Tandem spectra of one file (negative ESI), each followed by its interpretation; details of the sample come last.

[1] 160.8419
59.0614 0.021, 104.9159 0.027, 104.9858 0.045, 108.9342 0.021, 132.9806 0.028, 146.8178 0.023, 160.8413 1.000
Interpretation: Likely inorganic or metal-containing ion. This scan alone may not settle the call. (p = 0.78). It comes off at 0.1 min. CE 35.

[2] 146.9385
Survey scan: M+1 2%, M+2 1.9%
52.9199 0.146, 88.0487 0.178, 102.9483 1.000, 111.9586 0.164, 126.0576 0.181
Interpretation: Likely inorganic or metal-containing ion. (p = 0.65). It comes off at 0.1 min. CE 35.

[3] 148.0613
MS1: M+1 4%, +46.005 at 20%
70.0292 0.417 <C3H4NO- (loss of C2H6O3)>, 71.9096 0.123, 97.0325 0.124, 120.0661 1.000 <C4H10NO3- (loss of CO)>, 123.0441 0.136, 130.0502 0.191 <C5H8NO3- (loss of H2O)>, 137.0772 0.132
Interpretation: Best ion formula, uncertain: C5H10NO4-. (p = 0.78). It comes off at 0.2 min. CE 35.
Candidates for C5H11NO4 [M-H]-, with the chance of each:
N-[1,3-dihydroxy-2-(hydroxymethyl)propan-2-yl]formamide, O=CNC(CO)(CO)CO (24%)
N-(2,3,4-trihydroxybutyl)formamide, O=CNCC(O)C(O)CO (10%)
N-(1,3,4-trihydroxybutan-2-yl)formamide, O=CNC(CO)C(O)CO (4%)
other (62%)

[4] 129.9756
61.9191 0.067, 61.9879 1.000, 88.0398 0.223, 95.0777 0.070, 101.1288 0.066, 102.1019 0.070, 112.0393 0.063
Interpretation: No formula scored well. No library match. It comes off at 0.2 min. CE 35.

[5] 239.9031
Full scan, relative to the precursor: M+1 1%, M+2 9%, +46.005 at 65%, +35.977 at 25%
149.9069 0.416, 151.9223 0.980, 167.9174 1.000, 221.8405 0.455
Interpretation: Likely inorganic or metal-containing ion. (p = 0.80). It comes off at 0.1 min. CE 35.

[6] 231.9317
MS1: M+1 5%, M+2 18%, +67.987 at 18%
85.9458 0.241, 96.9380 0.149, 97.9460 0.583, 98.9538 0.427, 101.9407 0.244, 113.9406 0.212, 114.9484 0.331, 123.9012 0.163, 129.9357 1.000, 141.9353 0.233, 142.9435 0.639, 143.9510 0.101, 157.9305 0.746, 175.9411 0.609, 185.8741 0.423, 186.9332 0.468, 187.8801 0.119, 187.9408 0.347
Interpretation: Likely inorganic or metal-containing ion. (p = 0.80). It comes off at 0.1 min. CE 35.

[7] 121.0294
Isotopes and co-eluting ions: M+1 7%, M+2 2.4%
52.9923 0.037, 75.0082 0.060, 76.9049 0.043, 92.0262 0.307 <C6H4O-•>, 101.8647 0.033, 103.0185 0.038, 121.0289 1.000 <precursor>
Interpretation: [M-H]- of C7H6O2; best candidate, uncertain: 4-hydroxybenzaldehyde, O=Cc1ccc(O)cc1. This scan alone may not settle the call. (p = 0.57). It comes off at 0.2 min. CE 35.
Candidates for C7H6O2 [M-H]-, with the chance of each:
4-hydroxybenzaldehyde, O=Cc1ccc(O)cc1 (57%)
2-Hydroxybenzaldehyde, O=Cc1ccccc1O (6%)
3-Hydroxybenzaldehyde, O=Cc1cccc(O)c1 (4%)
other (33%)

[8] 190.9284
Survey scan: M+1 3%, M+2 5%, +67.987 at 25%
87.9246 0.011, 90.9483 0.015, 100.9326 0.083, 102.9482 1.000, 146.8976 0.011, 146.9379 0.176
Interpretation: Likely inorganic or metal-containing ion. (p = 0.80). It comes off at 0.1 min. CE 35.

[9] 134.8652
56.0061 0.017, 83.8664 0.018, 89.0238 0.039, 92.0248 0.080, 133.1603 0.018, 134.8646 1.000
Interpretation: No formula scored well. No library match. It comes off at 0.1 min. CE 35.

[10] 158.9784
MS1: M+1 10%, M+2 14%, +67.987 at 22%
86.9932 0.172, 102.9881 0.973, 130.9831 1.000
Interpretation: Likely magnesium adduct ion: MgC3H3O6-. (p = 0.86). It comes off at 0.2 min. CE 35.

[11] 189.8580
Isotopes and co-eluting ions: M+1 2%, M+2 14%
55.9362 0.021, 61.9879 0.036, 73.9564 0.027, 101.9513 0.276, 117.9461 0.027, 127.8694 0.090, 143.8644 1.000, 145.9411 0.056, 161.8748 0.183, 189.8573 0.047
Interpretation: Likely inorganic or metal-containing ion. (p = 0.80). It comes off at 0.2 min. CE 35.

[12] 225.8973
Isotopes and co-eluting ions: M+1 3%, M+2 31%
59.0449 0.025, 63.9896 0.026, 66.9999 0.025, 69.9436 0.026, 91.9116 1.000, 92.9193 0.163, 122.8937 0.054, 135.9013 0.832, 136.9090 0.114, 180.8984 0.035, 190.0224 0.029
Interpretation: Likely inorganic or metal-containing ion. (p = 0.80). It comes off at 0.2 min. CE 35.

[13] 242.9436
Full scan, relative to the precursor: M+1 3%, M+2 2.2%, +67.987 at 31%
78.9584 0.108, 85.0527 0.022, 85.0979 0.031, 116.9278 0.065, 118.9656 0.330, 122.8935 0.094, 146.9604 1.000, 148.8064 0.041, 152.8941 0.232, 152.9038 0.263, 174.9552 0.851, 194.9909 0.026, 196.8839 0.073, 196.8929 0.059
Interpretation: Likely inorganic or metal-containing ion. (p = 0.80). It comes off at 0.2 min. CE 35.

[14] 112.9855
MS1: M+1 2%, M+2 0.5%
64.0547 0.120, 68.9952 1.000 <CF3- (loss of CO2)>, 84.9901 0.321 <CF3O- (loss of CO)>, 112.9850 0.222 <precursor>
Interpretation: [M-H]- of C2HF3O2; best candidate, uncertain: Trifluoroacetic acid, O=C(O)C(F)(F)F. (p = 0.51). It comes off at 0.1 min. CE 35.
Candidates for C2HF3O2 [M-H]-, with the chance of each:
Trifluoroacetic acid, O=C(O)C(F)(F)F (51%)
other (49%)

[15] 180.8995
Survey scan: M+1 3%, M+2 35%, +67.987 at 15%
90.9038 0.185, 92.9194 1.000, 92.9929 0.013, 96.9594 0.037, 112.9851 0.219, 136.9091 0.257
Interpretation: Likely inorganic or metal-containing ion. (p = 0.80). It comes off at 0.1 min. CE 35.

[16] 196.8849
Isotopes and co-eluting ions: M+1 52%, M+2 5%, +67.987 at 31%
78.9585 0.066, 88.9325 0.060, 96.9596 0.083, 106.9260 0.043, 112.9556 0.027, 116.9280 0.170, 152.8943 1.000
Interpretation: Likely inorganic or metal-containing ion. (p = 0.80). It comes off at 0.2 min. CE 35.

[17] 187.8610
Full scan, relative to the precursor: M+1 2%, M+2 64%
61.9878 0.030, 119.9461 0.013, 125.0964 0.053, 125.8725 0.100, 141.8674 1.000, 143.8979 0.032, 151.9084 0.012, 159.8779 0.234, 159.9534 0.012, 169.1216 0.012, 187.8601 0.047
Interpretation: Likely inorganic or metal-containing ion. (p = 0.80). It comes off at 0.1 min. CE 35.

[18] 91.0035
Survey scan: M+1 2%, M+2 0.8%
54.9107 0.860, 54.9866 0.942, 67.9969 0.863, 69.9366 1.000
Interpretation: Likely inorganic or metal-containing ion. (p = 0.65). It comes off at 0.1 min. CE 35.

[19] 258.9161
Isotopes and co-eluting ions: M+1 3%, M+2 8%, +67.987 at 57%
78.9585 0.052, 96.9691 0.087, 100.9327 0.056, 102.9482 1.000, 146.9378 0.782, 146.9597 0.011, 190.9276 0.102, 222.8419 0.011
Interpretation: Likely inorganic or metal-containing ion. (p = 0.80). It comes off at 0.1 min. CE 35.

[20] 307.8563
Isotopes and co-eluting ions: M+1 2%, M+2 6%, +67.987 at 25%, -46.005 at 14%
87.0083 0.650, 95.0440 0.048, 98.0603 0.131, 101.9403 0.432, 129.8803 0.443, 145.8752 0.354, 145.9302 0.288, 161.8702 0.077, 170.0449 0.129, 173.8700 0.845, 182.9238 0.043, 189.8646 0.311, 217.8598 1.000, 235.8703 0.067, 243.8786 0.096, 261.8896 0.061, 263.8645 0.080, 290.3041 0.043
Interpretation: Likely inorganic or metal-containing ion. (p = 0.80). It comes off at 0.2 min. CE 35.

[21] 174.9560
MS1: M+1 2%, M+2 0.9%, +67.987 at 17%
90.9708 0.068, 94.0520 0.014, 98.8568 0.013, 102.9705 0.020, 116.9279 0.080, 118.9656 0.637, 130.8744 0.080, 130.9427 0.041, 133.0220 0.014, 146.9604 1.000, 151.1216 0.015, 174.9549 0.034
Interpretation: Likely calcium adduct ion: CaC3H3O6-. (p = 0.89). It comes off at 0.1 min. CE 35.

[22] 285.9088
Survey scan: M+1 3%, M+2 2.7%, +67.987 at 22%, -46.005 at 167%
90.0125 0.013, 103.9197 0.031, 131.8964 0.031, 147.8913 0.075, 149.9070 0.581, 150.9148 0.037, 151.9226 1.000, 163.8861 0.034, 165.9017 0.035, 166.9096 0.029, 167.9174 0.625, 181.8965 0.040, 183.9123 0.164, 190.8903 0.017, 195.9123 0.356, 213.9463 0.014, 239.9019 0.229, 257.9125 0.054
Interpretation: Likely inorganic or metal-containing ion. (p = 0.80). It comes off at 0.2 min. CE 35.

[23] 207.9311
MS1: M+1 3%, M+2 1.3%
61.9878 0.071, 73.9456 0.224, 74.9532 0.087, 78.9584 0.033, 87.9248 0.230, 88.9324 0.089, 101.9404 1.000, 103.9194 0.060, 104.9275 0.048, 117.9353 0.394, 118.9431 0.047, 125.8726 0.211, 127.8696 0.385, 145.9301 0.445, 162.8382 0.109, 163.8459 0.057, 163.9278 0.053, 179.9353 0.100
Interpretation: Likely inorganic or metal-containing ion. (p = 0.80). It comes off at 0.1 min. CE 35.

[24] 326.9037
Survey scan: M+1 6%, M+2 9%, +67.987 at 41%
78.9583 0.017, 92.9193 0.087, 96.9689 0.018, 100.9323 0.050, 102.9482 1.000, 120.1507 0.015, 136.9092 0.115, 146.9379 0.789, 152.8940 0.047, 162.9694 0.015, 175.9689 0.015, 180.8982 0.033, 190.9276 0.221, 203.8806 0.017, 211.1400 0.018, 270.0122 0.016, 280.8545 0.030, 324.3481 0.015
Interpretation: Likely inorganic or metal-containing ion. (p = 0.80). It comes off at 0.2 min. CE 35.

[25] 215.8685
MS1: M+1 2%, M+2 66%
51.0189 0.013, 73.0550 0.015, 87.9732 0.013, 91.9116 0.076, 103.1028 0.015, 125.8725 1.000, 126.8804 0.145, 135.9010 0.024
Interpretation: Likely inorganic or metal-containing ion. (p = 0.80). It comes off at 0.2 min. CE 35.

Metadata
Species: Homo sapiens
Acquired on: Thermo Fusion Tribrid Orbitrap
Treatment: after FMT-AID
Material: colon biopsy
Clinical group: ulcerative colitis
This injection: chromatography: Reversed phase; ACQUITY UPLC CSH C18 (100 x 1 mm, 1.7 um); factor: Post-FMT; sample source: Biopsy
Project: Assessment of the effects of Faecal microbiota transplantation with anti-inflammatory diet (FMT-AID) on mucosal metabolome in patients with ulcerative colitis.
